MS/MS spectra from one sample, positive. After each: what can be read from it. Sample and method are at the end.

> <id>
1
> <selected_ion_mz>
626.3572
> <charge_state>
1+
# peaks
89.060;91 <C4H9O2+>
133.086;65 <C6H13O3+>
177.112;24 <C8H17O4+>
185.027;7 <C8H9O3S+>
199.043;11 <C9H11O3S+>
213.058;69 <C10H13O3S+>
227.074;19 <C11H15O3S+>
301.146;9 <C15H25O4S+>
309.152;36 <C17H25O3S+>
327.162;100 <C17H27O4S+>
371.188;18
415.216;16
459.241;6
609.329;13 <C29H53O11S+ (loss of NH3)>
$$$$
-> Best ion formula, uncertain: C29H56NO11S+. This spectrum alone may not be enough to confirm it. Elutes at 8.2 min.
Candidates for C29H52O11S [M+NH4]+, with the chance of each: CCCCCCCCCc1ccc(OCCOCCOCCOCCOCCOCCOCCOS(=O)(=O)O)cc1, p=17%; something else, p=83%

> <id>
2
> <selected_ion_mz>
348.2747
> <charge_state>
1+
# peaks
81.070;14 <C6H9+>
85.101;31 <C6H13+>
95.086;16 <C7H11+>
107.086;13 <C8H11+>
113.096;52 <C7H13O+>
121.101;20 <C9H13+>
139.112;18 <C9H15O+>
147.117;13 <C11H15+>
165.128;20 <C11H17O+ (loss of C7H21NO4)>
185.117;28 <C10H17O3+ (loss of C8H21NO2)>
189.112;13 <C9H17O4+ (loss of C9H21NO)>
277.216;61 <C18H29O2+ (loss of H9NO3)>
295.226;100 <C18H31O3+ (loss of 2 H2O + NH3)>
313.237;47 <C18H33O4+ (loss of H2O + NH3)>
$$$$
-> Tentatively the lipid FA 18:1;O3 (C18H34O5, [M+NH4]+). Elutes at 8.3 min.

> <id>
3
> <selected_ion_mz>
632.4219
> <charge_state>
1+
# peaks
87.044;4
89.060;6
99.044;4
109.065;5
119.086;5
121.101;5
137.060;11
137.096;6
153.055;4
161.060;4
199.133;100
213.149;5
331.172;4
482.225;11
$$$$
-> Small ions: 137.096 C9H13O+, 137.060 C8H9O2+, 119.086 C9H11+, 89.060 C4H9O2+. Candidate ion formulas, none certain: C29H62NO13+ 0.39. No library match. Elutes at 8.3 min.

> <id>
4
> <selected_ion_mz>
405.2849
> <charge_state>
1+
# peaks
81.070;14 <C6H9+>
93.070;11 <C7H9+>
95.086;20 <C7H11+>
113.096;15 <C7H13O+>
121.101;19 <C9H13+>
139.112;14 <C9H15O+>
147.117;11 <C11H15+>
151.112;11 <C10H15O+>
165.127;19 <C11H17O+>
277.216;100 <C18H29O2+ (loss of C3H12O5)>
295.226;19 <C18H31O3+ (loss of C3H10O4)>
351.253;13 <C21H35O4+ (loss of 3 H2O)>
369.264;20 <C21H37O5+ (loss of 2 H2O)>
387.274;13 <C21H39O6+ (loss of H2O)>
$$$$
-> Tentatively the lipid MG 18:1;O3 (C21H40O7, [M+H]+). Elutes at 8.3 min.

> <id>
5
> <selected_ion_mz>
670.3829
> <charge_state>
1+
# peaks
87.044;5 <C4H7O2+>
89.060;83 <C4H9O2+>
99.044;10 <C5H7O2+>
133.086;56 <C6H13O3+>
149.059;4 <C9H9O2+>
177.112;17 <C8H17O4+>
199.042;100 <C9H11O3S+>
279.093;38 <C14H17NO3S+•>
301.146;12
309.152;34 <C17H25O3S+>
327.162;83
371.189;14
415.213;10
447.346;4 <C28H47O4+>
$$$$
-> Best ion formula, uncertain: C31H60NO12S+. Elutes at 8.4 min.

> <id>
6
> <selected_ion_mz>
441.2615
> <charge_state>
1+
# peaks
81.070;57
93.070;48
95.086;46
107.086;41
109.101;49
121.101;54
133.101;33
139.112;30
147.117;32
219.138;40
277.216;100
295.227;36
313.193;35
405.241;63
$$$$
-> Precursor loses 2 H2O to 405.241. Candidate ion formulas, none certain: C20H42O8P+ 0.76; C25H38NaO5+ 0.09. The first would be C20H41O8P as [M+H]+. Assuming C20H42O8P+: fragments: 405.241 C20H38O6P+, 313.193 C17H30O3P+, 295.227 C18H31O3+, 277.216 C18H29O2+, 219.138 C14H19O2+, 147.117 C11H15+, 139.112 C9H15O+, 133.101 C10H13+, 121.101 C9H13+, 109.101 C8H13+, 107.086 C8H11+, 95.086 C7H11+, 93.070 C7H9+, 81.070 C6H9+. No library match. Elutes at 8.4 min.

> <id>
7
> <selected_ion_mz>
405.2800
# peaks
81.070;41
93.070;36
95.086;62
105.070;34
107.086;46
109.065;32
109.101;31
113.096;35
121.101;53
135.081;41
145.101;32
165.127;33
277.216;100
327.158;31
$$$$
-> Small ions: 165.127 C11H17O+, 145.101 C11H13+, 135.081 C9H11O+, 121.101 C9H13+, 113.096 C7H13O+, 109.101 C8H13+, 109.065 C7H9O+, 107.086 C8H11+, 105.070 C8H9+, 95.086 C7H11+, 93.070 C7H9+, 81.070 C6H9+. Candidate ion formulas, none certain: C28H37O2+ 0.12. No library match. Elutes at 8.4 min.

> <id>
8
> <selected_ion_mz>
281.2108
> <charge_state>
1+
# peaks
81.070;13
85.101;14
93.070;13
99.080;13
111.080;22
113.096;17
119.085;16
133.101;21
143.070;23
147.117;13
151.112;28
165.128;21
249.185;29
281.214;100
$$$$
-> Precursor loses CH4O to 249.185. Candidate ion formulas, none certain: C17H29O3+ 0.84. Assuming C17H29O3+: fragments: 249.185 C16H25O2+, 165.128 C11H17O+, 151.112 C10H15O+, 147.117 C11H15+, 143.070 C7H11O3+, 133.101 C10H13+, 119.085 C9H11+, 113.096 C7H13O+, 111.080 C7H11O+, 99.080 C6H11O+, 93.070 C7H9+, 85.101 C6H13+, 81.070 C6H9+. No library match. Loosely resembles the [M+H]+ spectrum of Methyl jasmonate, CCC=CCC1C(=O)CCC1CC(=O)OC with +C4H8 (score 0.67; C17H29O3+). Elutes at 8.4 min.

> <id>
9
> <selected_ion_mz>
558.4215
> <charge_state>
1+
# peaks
99.080;4 <C6H11O+>
115.075;11 <C6H11O2+>
117.091;100 <C6H13O2+>
175.133;41 <C9H19O3+>
233.175;14 <C12H25O4+>
447.347;7
$$$$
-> Tentatively PPG (9), CC(O)COC(C)COC(C)COC(C)COC(C)COC(C)COC(C)COC(C)COC(C)CO (C27H56O10, [M+NH4]+). Class: Organooxygen compounds. Elutes at 8.5 min.
Candidates for C27H56O10 [M+NH4]+, with the chance of each: PPG (9), CC(O)COC(C)COC(C)COC(C)COC(C)COC(C)COC(C)COC(C)COC(C)CO, p=67%; something else, p=33%

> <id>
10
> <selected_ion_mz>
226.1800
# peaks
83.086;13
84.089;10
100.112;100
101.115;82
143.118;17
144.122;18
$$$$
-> Best ion formula, uncertain: C13H24NO2+. This ion alone may not settle the call. Elutes at 8.5 min.

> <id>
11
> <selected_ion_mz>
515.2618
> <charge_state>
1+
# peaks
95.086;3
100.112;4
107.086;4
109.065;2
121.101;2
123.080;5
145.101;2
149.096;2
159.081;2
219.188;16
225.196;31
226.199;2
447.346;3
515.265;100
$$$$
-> Small ions: 149.096 C10H13O+, 145.101 C11H13+, 123.080 C8H11O+, 121.101 C9H13+, 109.065 C7H9O+, 107.086 C8H11+, 100.112 C6H14N+, 95.086 C7H11+. Formula: undetermined. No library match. Elutes at 8.5 min.

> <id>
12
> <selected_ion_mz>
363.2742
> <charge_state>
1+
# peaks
81.070;29 <C6H9+>
85.101;44 <C6H13+>
95.085;40 <C7H11+>
107.085;31 <C8H11+>
113.096;61 <C7H13O+>
121.101;57 <C9H13+>
139.112;39 <C9H15O+>
149.096;32 <C10H13O+>
164.040;28
165.048;46
277.216;100 <C18H29O2+ (loss of CH10O4)>
295.227;35 <C18H31O3+ (loss of CH8O3)>
309.242;63 <C19H33O3+ (loss of 3 H2O)>
331.151;35
$$$$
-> Tentatively methyl 9,10,12,13-tetrahydroxyoctadecanoate, CCCCCC(O)C(O)CC(O)C(O)CCCCCCCC(=O)OC or a related isomer (C19H38O6, [M+H]+). Elutes at 8.5 min.
Candidates for C19H38O6 [M+H]+, with the chance of each: methyl 9,10,12,13-tetrahydroxyoctadecanoate, CCCCCC(O)C(O)CC(O)C(O)CCCCCCCC(=O)OC, p=22%; something else, p=78%

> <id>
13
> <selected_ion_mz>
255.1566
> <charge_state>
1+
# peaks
81.070;8 <C6H9+ (loss of C6H15NaO4)>
93.070;6 <C7H9+ (loss of C5H15NaO4)>
95.086;7 <C7H11+ (loss of C5H13NaO4)>
107.085;9 <C8H11+ (loss of C4H13NaO4)>
109.101;5 <C8H13+ (loss of C4H11NaO4)>
121.101;8 <C9H13+ (loss of C3H11NaO4)>
135.117;6 <C10H15+ (loss of C2H9NaO4)>
159.117;6 <C12H15+ (loss of H9NaO4)>
163.112;7 <C11H15O+ (loss of CH9NaO3)>
177.128;7 <C12H17O+ (loss of H7NaO3)>
195.138;13 <C12H19O2+ (loss of H5NaO2)>
205.122;7
223.133;6
255.157;100 <C12H24NaO4+ precursor>
$$$$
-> C12H24NaO4+; most likely C12H24O4 as [M+Na]+. No structure assigned. Elutes at 8.6 min.

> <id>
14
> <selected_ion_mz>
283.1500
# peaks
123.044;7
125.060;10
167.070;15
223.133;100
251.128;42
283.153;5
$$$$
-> Formula: undetermined. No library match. Elutes at 8.6 min.

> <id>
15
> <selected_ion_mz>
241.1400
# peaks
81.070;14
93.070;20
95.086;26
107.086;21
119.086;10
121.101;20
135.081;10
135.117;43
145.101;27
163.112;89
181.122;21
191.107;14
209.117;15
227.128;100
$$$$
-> Formula: undetermined. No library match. Elutes at 8.6 min.

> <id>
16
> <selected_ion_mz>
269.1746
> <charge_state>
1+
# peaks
83.049;8 <C5H7O+ (loss of C10H18O3)>
111.044;100 <C6H7O2+ (loss of C9H18O2)>
119.086;8 <C9H11+ (loss of C6H14O4)>
121.101;14 <C9H13+ (loss of C6H12O4)>
133.101;5 <C10H13+ (loss of C5H12O4)>
143.070;7 <C7H11O3+ (loss of C8H14O)>
157.101;5 <C12H13+ (loss of C3H12O4)>
159.117;15 <C12H15+ (loss of C3H10O4)>
173.133;5 <C13H17+ (loss of C2H8O4)>
183.117;6 <C14H15+ (loss of CH10O4)>
201.127;6 <C14H17O+ (loss of CH8O3)>
219.138;10 <C14H19O2+ (loss of CH6O2)>
233.154;6 <C15H21O2+ (loss of 2 H2O)>
$$$$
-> C15H25O4+; most likely C15H24O4 as [M+H]+. No structure assigned. Elutes at 8.6 min.

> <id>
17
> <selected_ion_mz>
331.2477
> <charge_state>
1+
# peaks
81.070;15 <C6H9+>
93.070;13 <C7H9+>
95.086;27 <C7H11+>
113.096;22 <C7H13O+>
121.101;19 <C9H13+>
139.112;13 <C9H15O+ (loss of C9H20O4)>
147.117;13 <C11H15+ (loss of C7H20O5)>
229.134;100
257.129;25
271.144;32
277.216;52 <C18H29O2+ (loss of 3 H2O)>
295.226;64 <C18H31O3+ (loss of 2 H2O)>
299.138;20
303.170;57
$$$$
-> Best ion formula, uncertain: C18H35O5+. Elutes at 8.7 min.

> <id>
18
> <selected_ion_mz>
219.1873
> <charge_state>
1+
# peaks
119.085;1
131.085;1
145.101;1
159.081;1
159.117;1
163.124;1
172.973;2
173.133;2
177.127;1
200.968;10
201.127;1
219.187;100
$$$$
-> Small ions: 173.133 C13H17+, 159.117 C12H15+, 145.101 C11H13+, 131.085 C10H11+, 119.085 C9H11+. Formula: undetermined. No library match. Elutes at 8.7 min.

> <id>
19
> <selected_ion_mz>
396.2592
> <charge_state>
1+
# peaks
81.070;21 <C6H9+>
89.060;27 <C4H9O2+>
99.044;23 <C5H7O2+>
101.060;26 <C5H9O2+>
109.065;22 <C7H9O+>
117.055;42 <C5H9O3+>
129.055;28 <C6H9O3+>
143.086;35 <C11H11+>
169.122;25 <C10H17O2+>
173.081;100 <C8H13O4+>
274.189;23
277.144;22
292.199;66
306.214;33
$$$$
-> Tentatively CCCCOCCOCCOCCOCCOC(=O)CCCCC(=O)O or a related isomer (C18H34O8, [M+NH4]+). Elutes at 8.7 min.
Candidates for C18H34O8 [M+NH4]+, with the chance of each: CCCCOCCOCCOCCOCCOC(=O)CCCCC(=O)O, p=16%; something else, p=84%

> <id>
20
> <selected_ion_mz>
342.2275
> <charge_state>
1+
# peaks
85.029;21 <C4H5O2+>
87.044;30 <C4H7O2+>
99.044;4 <C5H7O2+>
121.065;65 <C8H9O+>
163.075;36 <C10H11O2+ (loss of C8H21NO3)>
177.127;11 <C12H17O+ (loss of C6H15NO4)>
207.102;100
269.138;30 <C14H21O5+ (loss of C4H11N)>
$$$$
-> C18H32NO5+; most likely C18H28O5 as [M+NH4]+. No structure assigned. Class: Benzene and substituted derivatives. Elutes at 8.7 min.
Candidates for C18H28O5 [M+NH4]+, with the chance of each: Cc1cc(CCC(=O)OCCOCCO)cc(C(C)(C)C)c1O (in silico), p=17%; something else, p=83%

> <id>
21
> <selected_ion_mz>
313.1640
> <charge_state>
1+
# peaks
87.044;57 <C4H7O2+>
121.065;100 <C8H9O+ (loss of C8H16O5)>
207.102;50 <C12H15O3+ (loss of C4H10O3)>
$$$$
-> C16H25O6+; most likely C16H24O6 as [M+H]+. No structure assigned. Elutes at 8.8 min.
Candidates for C16H24O6 [M+H]+, with the chance of each: COc1ccc(CCC(=O)OCCOCCOCCO)cc1 (in silico), p=16%; something else, p=84%

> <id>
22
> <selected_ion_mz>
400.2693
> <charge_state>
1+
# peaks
81.070;5 <C6H9+>
87.044;20 <C4H7O2+>
121.065;21 <C8H9O+>
163.075;5 <C10H11O2+>
177.127;17 <C12H17O+>
207.102;100 <C12H15O3+ (loss of C9H23NO3)>
263.164;14
274.188;5
292.199;6
313.164;32 <C16H25O6+ (loss of C5H13N)>
328.176;4 <C16H26NO6+ (loss of C5H12)>
400.270;14 <C21H38NO6+ precursor>
$$$$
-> Tentatively COCCOCCOCCOC(=O)CCc1cc(C)c(O)c(C(C)(C)C)c1 (C21H34O6, [M+NH4]+). Elutes at 8.8 min.
Candidates for C21H34O6 [M+NH4]+, with the chance of each: COCCOCCOCCOC(=O)CCc1cc(C)c(O)c(C(C)(C)C)c1, p=52%; something else, p=48%

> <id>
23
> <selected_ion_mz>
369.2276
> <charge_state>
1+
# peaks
87.044;59 <C4H7O2+>
121.065;66 <C8H9O+>
163.075;17 <C10H11O2+>
177.127;79 <C12H17O+ (*Cc1cc(C)c(O)c(C(C)(C)C)c1)>
207.102;100 <C12H15O3+ (loss of C8H18O3)>
263.164;13 <C16H23O3+ (*CCOC(=O)CCc1cc(C)c(O)c(C(C)(C)C)c1)>
277.216;5 <C18H29O2+ (loss of C2H4O4)>
$$$$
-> Likely Cc1cc(CCC(=O)OCCOCCOCCO)cc(C(C)(C)C)c1O (C20H32O6, [M+H]+). Class: Benzene and substituted derivatives. Elutes at 8.8 min.
Candidates for C20H32O6 [M+H]+, with the chance of each: Cc1cc(CCC(=O)OCCOCCOCCO)cc(C(C)(C)C)c1O, p=72%; something else, p=28%

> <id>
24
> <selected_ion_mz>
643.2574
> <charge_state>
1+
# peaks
195.063;29 <C8H12NaO4+>
213.073;9 <C8H14NaO5+>
281.099;46 <C12H18NaO6+>
299.110;12 <C12H20NaO7+>
367.137;29 <C16H24NaO8+>
385.147;14 <C16H26NaO9+>
453.173;13 <C20H30NaO10+ (loss of C8H14O5)>
471.184;8 <C20H32NaO11+ (loss of C8H12O4)>
539.210;9 <C24H36NaO12+ (loss of C4H8O3)>
557.221;6
643.258;100 <C28H44NaO15+ precursor>
$$$$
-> Likely CC(O)CC(=O)OC(C)CC(=O)OC(C)CC(=O)OC(C)CC(=O)OC(C)CC(=O)OC(C)CC(=O)OC(C)CC(=O)O (C28H44O15, [M+Na]+). Elutes at 8.8 min.
Candidates for C28H44O15 [M+Na]+, with the chance of each: CC(O)CC(=O)OC(C)CC(=O)OC(C)CC(=O)OC(C)CC(=O)OC(C)CC(=O)OC(C)CC(=O)OC(C)CC(=O)O, p=80%; something else, p=20%

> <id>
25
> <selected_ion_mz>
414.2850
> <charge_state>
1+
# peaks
93.070;17 <C7H9+>
121.065;28 <C8H9O+>
207.102;100 <C12H15O3+>
287.128;21
305.138;26
313.164;31 <C16H25O6+ (loss of C6H15N)>
319.154;19
333.134;21
337.164;20
347.148;26
347.186;19
365.159;35
365.197;17
414.282;31 <C22H40NO6+ precursor>
$$$$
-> C22H40NO6+; most likely C22H36O6 as [M+NH4]+. No structure assigned. A better scan would help confirm this. Elutes at 8.8 min.

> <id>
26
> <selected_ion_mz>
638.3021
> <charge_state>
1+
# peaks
87.044;21 <C4H7O2+>
155.070;100 <C8H11O3+>
173.081;17 <C8H13O4+>
191.091;7 <C8H15O5+>
241.107;13 <C12H17O5+>
259.118;21 <C12H19O6+>
277.128;5 <C12H21O7+>
345.155;12 <C16H25O8+>
363.165;6 <C16H27O9+>
$$$$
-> Likely CC(O)CC(=O)OC(C)CC(=O)OC(C)CC(=O)OC(C)CC(=O)OC(C)CC(=O)OC(C)CC(=O)OC(C)CC(=O)O (C28H44O15, [M+NH4]+). Class: Carboxylic acids and derivatives. Elutes at 8.8 min.
Candidates for C28H44O15 [M+NH4]+, with the chance of each: CC(O)CC(=O)OC(C)CC(=O)OC(C)CC(=O)OC(C)CC(=O)OC(C)CC(=O)OC(C)CC(=O)OC(C)CC(=O)O, p=75%; something else, p=25%

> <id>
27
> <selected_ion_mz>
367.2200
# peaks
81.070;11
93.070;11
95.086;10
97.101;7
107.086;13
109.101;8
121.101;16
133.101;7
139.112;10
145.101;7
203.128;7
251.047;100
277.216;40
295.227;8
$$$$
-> Small ions: 145.101 C11H13+, 139.112 C9H15O+, 133.101 C10H13+, 121.101 C9H13+, 109.101 C8H13+, 107.086 C8H11+, 97.101 C7H13+, 95.086 C7H11+, 93.070 C7H9+, 81.070 C6H9+. Formula: undetermined. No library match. Elutes at 8.8 min.

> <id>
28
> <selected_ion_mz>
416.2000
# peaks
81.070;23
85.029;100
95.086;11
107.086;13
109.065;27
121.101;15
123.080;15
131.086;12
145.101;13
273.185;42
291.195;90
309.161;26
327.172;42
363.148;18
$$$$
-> Candidate ion formulas, none certain: C22H30N3O3S+ 0.57. The first would be C22H29N3O3S as [M+H]+. Assuming C22H30N3O3S+: assigned ions: 291.195 C18H27O3+, 273.185 C18H25O2+, 145.101 C11H13+, 131.086 C10H11+, 123.080 C8H11O+, 121.101 C9H13+, 109.065 C7H9O+, 107.086 C8H11+, 95.086 C7H11+, 85.029 C4H5O2+, 81.070 C6H9+. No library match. Elutes at 8.8 min.

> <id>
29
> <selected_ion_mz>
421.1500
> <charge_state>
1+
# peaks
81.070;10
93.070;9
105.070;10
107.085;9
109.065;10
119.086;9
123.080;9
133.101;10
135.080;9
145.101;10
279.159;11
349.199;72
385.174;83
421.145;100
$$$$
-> Precursor loses HCl to 385.174. Small ions: 145.101 C11H13+, 135.080 C9H11O+, 133.101 C10H13+, 123.080 C8H11O+, 119.086 C9H11+, 109.065 C7H9O+, 107.085 C8H11+, 105.070 C8H9+, 93.070 C7H9+, 81.070 C6H9+. Formula: undetermined. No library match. Elutes at 8.9 min.

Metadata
Source given for the study: environmental samples
Instrument: Q Exactive
Study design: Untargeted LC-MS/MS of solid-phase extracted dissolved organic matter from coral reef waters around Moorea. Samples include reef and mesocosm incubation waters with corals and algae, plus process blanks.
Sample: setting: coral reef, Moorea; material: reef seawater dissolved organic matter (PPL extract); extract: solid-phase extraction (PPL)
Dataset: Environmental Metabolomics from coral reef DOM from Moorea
